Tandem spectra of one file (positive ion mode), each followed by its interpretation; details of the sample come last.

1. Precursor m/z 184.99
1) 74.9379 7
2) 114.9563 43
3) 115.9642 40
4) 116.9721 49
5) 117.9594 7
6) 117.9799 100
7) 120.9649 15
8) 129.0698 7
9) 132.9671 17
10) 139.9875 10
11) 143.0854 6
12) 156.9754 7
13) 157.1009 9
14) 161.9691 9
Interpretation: Reads as inorganic or metal-containing ion. Estimated probability 0.80. Retention 6.2 min.

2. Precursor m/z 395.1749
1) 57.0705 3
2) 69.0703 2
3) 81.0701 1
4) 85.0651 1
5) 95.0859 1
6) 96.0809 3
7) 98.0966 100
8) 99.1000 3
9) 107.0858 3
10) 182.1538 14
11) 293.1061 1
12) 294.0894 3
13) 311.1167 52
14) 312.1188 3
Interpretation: By mass alone: 98.0966 C6H12N+. Retention 6.2 min.

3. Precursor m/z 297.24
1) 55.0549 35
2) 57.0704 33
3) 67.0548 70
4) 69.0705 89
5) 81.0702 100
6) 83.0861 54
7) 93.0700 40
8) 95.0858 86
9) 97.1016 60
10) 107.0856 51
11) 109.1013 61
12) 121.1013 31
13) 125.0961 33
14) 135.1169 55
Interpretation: By mass alone: 97.1016 C7H13+, 95.0858 C7H11+, 93.0700 C7H9+, 83.0861 C6H11+, 81.0702 C6H9+, 69.0705 C5H9+, 67.0548 C5H7+, 57.0704 C4H9+, 55.0549 C4H7+. Retention 6.2 min.

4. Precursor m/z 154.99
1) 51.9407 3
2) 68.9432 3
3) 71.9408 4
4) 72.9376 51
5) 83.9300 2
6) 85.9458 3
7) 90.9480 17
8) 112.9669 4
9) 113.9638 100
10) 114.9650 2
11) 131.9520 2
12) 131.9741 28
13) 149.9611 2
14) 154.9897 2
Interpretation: Reads as inorganic or metal-containing ion. Estimated probability 0.80. Retention 6.3 min.

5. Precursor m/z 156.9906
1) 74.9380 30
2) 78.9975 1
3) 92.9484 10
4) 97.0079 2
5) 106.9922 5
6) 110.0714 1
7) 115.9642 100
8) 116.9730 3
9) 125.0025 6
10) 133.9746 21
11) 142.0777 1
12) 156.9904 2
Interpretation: Reads as inorganic or metal-containing ion. Estimated probability 0.80. Retention 6.2 min.

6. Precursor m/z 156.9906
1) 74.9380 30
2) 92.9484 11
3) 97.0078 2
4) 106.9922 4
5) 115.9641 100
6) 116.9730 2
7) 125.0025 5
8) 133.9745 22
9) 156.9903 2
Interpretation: Reads as inorganic or metal-containing ion. Estimated probability 0.80. Retention 6.3 min.

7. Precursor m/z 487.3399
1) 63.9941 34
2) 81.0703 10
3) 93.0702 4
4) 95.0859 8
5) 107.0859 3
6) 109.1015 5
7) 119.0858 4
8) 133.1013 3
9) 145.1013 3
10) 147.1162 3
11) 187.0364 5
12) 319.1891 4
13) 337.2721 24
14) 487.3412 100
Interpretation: By mass alone: 145.1013 C11H13+, 119.0858 C9H11+, 109.1015 C8H13+, 107.0859 C8H11+, 95.0859 C7H11+, 93.0702 C7H9+, 81.0703 C6H9+. Retention 6.2 min.

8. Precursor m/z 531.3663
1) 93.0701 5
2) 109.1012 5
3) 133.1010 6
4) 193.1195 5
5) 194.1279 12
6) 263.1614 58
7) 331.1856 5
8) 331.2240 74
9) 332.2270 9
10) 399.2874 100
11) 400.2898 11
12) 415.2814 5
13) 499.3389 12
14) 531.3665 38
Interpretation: Not annotated. Retention 6.2 min.

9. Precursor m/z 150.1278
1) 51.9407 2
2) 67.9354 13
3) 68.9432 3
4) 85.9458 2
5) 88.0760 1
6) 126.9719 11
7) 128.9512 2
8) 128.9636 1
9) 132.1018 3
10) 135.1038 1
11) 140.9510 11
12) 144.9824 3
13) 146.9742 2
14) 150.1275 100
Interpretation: Not annotated. Retention 6.2 min.

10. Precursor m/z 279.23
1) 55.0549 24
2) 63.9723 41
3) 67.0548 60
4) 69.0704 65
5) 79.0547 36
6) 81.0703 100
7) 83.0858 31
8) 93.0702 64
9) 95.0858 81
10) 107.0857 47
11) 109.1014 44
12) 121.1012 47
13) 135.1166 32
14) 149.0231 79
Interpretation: By mass alone: 107.0857 C8H11+, 83.0858 C6H11+, 79.0547 C6H7+, 69.0704 C5H9+, 67.0548 C5H7+, 55.0549 C4H7+. Retention 6.3 min.

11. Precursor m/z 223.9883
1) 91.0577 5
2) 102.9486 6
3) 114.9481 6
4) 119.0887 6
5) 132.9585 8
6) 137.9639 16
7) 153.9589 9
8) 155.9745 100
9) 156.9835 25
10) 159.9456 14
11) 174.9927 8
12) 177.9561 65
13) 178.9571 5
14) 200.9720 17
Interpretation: Reads as inorganic or metal-containing ion. Estimated probability 0.80. Retention 6.3 min.

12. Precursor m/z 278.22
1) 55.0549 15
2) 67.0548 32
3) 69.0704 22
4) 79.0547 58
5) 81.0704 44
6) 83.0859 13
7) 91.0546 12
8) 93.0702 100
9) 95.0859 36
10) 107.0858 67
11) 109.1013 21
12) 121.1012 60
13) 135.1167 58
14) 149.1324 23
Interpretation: Best ion formula, uncertain: C18H29O2+. The selected precursor is its M+1 isotope peak. Estimated probability 0.80. Retention 6.2 min.

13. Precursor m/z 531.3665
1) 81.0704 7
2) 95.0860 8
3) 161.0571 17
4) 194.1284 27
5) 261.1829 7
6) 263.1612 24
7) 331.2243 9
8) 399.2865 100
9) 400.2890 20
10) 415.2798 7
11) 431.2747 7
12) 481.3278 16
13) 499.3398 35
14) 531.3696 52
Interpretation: By mass alone: 95.0860 C7H11+, 81.0704 C6H9+. Retention 6.3 min.

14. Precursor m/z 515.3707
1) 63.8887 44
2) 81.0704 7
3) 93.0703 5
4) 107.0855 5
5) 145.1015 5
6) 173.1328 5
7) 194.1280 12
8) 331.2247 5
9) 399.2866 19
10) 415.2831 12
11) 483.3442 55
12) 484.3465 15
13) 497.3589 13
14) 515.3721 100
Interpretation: By mass alone: 173.1328 C13H17+, 145.1015 C11H13+, 107.0855 C8H11+, 93.0703 C7H9+, 81.0704 C6H9+. Retention 6.2 min.

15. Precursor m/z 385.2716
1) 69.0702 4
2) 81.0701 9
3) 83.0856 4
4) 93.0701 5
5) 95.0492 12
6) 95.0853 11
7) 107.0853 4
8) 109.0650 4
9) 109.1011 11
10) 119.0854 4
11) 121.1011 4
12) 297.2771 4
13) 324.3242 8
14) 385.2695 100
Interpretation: By mass alone: 119.0854 C9H11+, 109.1011 C8H13+, 109.0650 C7H9O+, 107.0853 C8H11+, 95.0853 C7H11+, 95.0492 C6H7O+, 93.0701 C7H9+, 83.0856 C6H11+, 81.0701 C6H9+, 69.0702 C5H9+. Retention 6.3 min.

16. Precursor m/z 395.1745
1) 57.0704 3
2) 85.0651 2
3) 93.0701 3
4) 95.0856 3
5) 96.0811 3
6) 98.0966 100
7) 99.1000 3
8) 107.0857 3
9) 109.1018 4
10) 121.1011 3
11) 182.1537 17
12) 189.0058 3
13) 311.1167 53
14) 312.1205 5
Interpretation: By mass alone: 98.0966 C6H12N+. Retention 6.3 min.

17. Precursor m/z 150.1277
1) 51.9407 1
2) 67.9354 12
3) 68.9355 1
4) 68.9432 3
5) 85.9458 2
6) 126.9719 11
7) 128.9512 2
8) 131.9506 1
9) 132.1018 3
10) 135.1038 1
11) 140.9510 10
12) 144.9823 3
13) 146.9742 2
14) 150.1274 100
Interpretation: No confident match or formula. Retention 6.3 min.

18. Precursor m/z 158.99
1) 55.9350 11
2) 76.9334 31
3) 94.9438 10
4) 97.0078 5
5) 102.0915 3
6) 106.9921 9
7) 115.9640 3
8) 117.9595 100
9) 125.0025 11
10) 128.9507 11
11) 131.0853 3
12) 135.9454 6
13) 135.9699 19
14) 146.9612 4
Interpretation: Reads as inorganic or metal-containing ion. Estimated probability 0.80. Retention 6.3 min.

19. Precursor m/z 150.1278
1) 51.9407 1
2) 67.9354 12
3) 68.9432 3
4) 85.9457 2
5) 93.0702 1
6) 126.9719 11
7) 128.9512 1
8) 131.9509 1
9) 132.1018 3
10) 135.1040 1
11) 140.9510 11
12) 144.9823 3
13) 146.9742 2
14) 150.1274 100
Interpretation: By mass alone: 93.0702 C7H9+. Retention 6.3 min.

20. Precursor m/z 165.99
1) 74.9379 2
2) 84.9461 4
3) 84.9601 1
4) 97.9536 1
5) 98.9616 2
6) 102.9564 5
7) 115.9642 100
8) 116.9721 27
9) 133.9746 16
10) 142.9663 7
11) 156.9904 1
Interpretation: Reads as inorganic or metal-containing ion. Estimated probability 0.80. Retention 6.2 min.

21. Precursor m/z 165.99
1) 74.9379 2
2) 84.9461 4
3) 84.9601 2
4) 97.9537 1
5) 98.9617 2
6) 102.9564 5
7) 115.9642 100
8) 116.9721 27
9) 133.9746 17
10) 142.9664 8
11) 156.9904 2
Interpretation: Reads as inorganic or metal-containing ion. Estimated probability 0.80. Retention 6.3 min.

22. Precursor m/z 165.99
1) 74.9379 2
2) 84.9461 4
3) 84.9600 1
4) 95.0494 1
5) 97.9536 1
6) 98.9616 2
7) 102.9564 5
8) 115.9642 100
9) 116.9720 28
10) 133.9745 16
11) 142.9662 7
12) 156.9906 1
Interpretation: Reads as inorganic or metal-containing ion. Estimated probability 0.80. Retention 6.3 min.

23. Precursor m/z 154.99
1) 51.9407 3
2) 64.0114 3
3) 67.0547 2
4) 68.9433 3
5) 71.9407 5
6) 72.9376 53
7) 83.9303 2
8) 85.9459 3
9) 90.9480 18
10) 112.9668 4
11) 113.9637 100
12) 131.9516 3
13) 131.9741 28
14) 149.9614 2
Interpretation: Reads as inorganic or metal-containing ion. Estimated probability 0.80. Retention 6.3 min.

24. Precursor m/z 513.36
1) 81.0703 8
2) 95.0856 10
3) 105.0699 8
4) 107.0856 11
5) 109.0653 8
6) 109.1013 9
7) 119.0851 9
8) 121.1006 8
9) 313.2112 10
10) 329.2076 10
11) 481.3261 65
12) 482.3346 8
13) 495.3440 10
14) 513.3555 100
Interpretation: By mass alone: 119.0851 C9H11+, 109.1013 C8H13+, 109.0653 C7H9O+, 107.0856 C8H11+, 105.0699 C8H9+, 95.0856 C7H11+, 81.0703 C6H9+. Retention 6.3 min.

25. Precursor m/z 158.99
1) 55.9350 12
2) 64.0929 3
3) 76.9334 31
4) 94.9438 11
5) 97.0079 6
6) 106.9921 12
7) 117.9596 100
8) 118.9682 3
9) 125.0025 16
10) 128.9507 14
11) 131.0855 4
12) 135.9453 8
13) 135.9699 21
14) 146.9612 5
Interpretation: Reads as inorganic or metal-containing ion. Estimated probability 0.80. Retention 6.3 min.

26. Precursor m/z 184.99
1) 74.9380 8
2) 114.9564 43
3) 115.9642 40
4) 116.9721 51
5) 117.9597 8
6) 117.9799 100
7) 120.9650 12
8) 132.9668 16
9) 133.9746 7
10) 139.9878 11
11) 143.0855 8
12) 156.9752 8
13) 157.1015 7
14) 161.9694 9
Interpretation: Reads as inorganic or metal-containing ion. Estimated probability 0.80. Retention 6.3 min.

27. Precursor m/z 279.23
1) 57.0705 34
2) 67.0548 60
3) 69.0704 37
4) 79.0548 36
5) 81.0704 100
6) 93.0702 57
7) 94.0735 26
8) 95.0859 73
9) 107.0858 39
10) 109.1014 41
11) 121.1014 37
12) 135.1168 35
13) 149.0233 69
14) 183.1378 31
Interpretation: By mass alone: 79.0548 C6H7+, 69.0704 C5H9+, 67.0548 C5H7+, 57.0705 C4H9+. Retention 6.3 min.

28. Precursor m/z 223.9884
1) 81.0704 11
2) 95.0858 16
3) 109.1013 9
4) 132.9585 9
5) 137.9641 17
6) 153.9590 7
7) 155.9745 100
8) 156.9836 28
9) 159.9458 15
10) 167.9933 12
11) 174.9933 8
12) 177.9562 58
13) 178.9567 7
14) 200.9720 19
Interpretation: Reads as inorganic or metal-containing ion. Estimated probability 0.80. Retention 6.2 min.

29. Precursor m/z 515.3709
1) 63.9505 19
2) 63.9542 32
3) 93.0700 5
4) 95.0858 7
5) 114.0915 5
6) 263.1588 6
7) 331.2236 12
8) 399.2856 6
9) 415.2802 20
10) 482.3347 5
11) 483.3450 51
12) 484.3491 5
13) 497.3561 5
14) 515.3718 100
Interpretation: By mass alone: 114.0915 C6H12NO+, 95.0858 C7H11+, 93.0700 C7H9+. Retention 6.3 min.

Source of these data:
Organism or sample type: Euphorbiaceae
MS platform: Q-Exactive Plus
Preparation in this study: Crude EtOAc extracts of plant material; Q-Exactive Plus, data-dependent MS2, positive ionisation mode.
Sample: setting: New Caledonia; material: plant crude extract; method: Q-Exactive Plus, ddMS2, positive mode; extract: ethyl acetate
Study: New Caledonian Euphorbiaceae part1
MassIVE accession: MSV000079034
